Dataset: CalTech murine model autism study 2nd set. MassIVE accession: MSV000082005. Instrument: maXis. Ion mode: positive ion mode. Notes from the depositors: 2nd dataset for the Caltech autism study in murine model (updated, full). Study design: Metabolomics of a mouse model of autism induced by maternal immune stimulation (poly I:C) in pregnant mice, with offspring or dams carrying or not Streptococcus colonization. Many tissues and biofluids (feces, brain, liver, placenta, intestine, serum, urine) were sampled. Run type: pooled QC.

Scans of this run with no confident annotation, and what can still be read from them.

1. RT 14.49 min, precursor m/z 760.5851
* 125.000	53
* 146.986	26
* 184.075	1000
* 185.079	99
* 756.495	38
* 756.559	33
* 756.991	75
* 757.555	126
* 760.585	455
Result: Tentatively the lipid PC 34:1 (C42H82NO8P, [M+H]+). This scan alone may not settle the call.
Peak assignments: 125.000 C2H6O4P+; 760.585 C42H83NO8P+ (precursor)

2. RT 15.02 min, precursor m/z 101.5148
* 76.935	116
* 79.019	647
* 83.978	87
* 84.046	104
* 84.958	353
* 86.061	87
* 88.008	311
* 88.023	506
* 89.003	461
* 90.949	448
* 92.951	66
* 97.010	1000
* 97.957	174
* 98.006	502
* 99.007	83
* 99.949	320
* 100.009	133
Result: No formula scored well. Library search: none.

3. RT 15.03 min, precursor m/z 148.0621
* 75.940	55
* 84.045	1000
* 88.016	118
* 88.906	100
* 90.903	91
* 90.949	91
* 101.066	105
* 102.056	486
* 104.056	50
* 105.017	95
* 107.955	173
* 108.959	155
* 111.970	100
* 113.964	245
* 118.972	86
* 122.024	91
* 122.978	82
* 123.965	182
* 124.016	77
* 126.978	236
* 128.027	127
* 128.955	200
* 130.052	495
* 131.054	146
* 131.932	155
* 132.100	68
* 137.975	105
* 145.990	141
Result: Tentatively glutamic acid, NC(CCC(=O)O)C(=O)O (C5H9NO4, [M+H]+). Likely class: Carboxylic acids and derivatives.
Peak assignments: 84.045 C4H6NO+ (CH2O2 + H2O lost); 102.056 C4H8NO2+ (CH2O2 lost); 130.052 C5H8NO3+ (H2O lost)
Candidates for C5H9NO4 [M+H]+, with the chance of each: glutamic acid, NC(CCC(=O)O)C(=O)O, p=58%; threo-beta-Methylaspartic acid, CC(C(=O)O)C(N)C(=O)O, p=7%; 4-Hydroxyglutamate semialdehyde, NC(CC(O)C=O)C(=O)O, p=4%; not listed, p=31%
